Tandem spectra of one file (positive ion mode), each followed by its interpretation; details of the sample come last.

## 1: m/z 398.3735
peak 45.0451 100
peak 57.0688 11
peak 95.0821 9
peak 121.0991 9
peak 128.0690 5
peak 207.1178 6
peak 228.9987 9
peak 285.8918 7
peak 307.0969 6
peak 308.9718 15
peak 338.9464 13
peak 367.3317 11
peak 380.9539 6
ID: Formula candidates: C23H48N3O2+ (score 0.22, explains 40%). Losses from the precursor: CH5N to 367.3317. Fragments with one fitting formula: 57.0688 C4H9+. tR 57.1 min.

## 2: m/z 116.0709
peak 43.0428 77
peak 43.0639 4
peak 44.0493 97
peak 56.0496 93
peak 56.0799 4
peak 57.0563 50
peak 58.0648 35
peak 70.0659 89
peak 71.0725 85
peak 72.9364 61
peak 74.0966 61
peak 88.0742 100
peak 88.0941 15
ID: Likely formula C5H9NO2 ([M+H]+, ion C5H10NO2+). Estimated probability 0.79. tR 58.8 min.
Peak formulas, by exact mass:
  44.0493: C2H6N+ (loss of C3H4O2)
  56.0496: C3H6N+ (loss of C2H4O2)
  58.0648: C3H8N+ (loss of C2H2O2)
  70.0659: C4H8N+ (loss of CH2O2)
Possible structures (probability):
  0.04 C[N+]1(C)CC1C(=O)[O-] as [M+H]+ (in silico)
  0.04 3,3-dimethyl-1,3-oxazolidin-3-ium-2-one, C[N+]1(C)CCOC1=O as [M]+
  0.04 4-methylmorpholin-2-one, CN1CCOC(=O)C1 as [M+H]+
  0.88 none of these

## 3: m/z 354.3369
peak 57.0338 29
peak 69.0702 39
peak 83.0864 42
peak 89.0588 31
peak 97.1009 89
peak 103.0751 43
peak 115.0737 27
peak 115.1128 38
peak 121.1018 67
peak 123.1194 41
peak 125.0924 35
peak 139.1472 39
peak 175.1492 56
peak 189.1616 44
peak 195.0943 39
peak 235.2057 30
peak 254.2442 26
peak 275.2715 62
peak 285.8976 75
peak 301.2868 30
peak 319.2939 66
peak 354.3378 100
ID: Ion formula probably C22H44NO2+. tR 107.5 min.

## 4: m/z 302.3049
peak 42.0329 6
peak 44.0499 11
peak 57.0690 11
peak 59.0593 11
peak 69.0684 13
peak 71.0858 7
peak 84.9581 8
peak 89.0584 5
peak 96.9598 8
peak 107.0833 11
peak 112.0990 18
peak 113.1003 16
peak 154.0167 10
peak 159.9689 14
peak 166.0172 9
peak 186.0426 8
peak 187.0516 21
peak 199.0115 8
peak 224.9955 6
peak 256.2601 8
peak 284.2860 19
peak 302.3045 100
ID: Ion formula probably C18H40NO2+. tR 53.6 min.

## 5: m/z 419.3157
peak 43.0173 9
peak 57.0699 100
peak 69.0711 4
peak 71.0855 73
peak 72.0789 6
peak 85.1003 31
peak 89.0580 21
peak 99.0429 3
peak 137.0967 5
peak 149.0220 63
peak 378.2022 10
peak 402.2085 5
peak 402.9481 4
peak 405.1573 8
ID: Ion formula probably C26H43O4+. This spectrum alone may not be enough to confirm it. Estimated probability 0.68. tR 53.4 min.
Peak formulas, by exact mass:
  43.0173: C2H3O+
  57.0699: C4H9+
  71.0855: C5H11+
  85.1003: C6H13+
  137.0967: C9H13O+

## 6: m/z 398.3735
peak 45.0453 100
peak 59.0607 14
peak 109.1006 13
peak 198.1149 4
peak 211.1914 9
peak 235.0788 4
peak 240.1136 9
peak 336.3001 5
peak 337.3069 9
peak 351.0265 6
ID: Formula candidates: C23H48N3O2+ (score 0.11, explains 63%). Fragments with one fitting formula: 109.1006 C8H13+, 59.0607 C2H7N2+. tR 115.2 min.

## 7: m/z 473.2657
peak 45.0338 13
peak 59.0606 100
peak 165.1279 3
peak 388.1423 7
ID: Formula candidates: C26H37N2O6+ (score 0.13, explains 80%). Fragments with one fitting formula: 59.0606 C2H7N2+, 45.0338 C2H5O+. tR 117.7 min.

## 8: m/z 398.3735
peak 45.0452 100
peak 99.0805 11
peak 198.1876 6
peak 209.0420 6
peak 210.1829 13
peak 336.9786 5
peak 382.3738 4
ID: Formula candidates: C23H48N3O2+ (score 0.32, explains 48%). tR 56.2 min.

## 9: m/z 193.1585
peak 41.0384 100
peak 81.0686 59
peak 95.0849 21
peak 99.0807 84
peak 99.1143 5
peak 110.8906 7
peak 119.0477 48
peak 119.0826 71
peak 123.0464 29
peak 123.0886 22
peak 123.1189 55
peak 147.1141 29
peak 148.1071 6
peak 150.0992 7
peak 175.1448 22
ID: Fragments with one fitting formula: 99.0807 C6H11O+, 95.0849 C7H11+, 41.0384 C3H5+. tR 106.3 min.

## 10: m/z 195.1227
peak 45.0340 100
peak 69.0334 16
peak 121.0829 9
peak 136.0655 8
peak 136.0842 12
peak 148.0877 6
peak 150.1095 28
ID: Ion formula probably C8H19O5+. Estimated probability 0.51. tR 115.8 min.
Peak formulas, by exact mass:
  45.0340: C2H5O+ (loss of C6H14O4)
  69.0334: C4H5O+ (loss of C4H14O4)

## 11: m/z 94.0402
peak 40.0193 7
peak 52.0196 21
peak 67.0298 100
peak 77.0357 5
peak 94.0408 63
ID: Ion formula probably C4H4N3+. This spectrum alone may not be enough to confirm it. Estimated probability 0.82. tR 71.0 min.
Peak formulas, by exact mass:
  67.0298: C3H3N2+ (loss of HCN)
  94.0408: precursor
Possible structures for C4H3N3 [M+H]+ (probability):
  0.06 1H-imidazole-5-carbonitrile, N#Cc1cnc[nH]1
  0.05 2-(aminomethylidene)propanedinitrile, N#CC(C#N)=CN
  0.89 none of these

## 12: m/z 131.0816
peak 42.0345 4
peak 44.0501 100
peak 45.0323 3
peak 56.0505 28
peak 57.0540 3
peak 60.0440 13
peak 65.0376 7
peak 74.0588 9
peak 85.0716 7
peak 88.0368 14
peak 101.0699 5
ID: Ion formula probably C5H11N2O2+. Another ion of the same compound would help confirm this. Estimated probability 0.89. tR 60.3 min.
Peak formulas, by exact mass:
  42.0345: C2H4N+ (loss of C3H7NO2)
  44.0501: C2H6N+ (loss of C3H5NO2)
  60.0440: C2H6NO+ (loss of C3H5NO)
  101.0699: C4H9N2O+ (loss of CH2O)

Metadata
Sample origin: Homo sapiens
Mass spectrometer: 6545 Q-TOF LC/MS
This injection: dose: 8 uL injection
Data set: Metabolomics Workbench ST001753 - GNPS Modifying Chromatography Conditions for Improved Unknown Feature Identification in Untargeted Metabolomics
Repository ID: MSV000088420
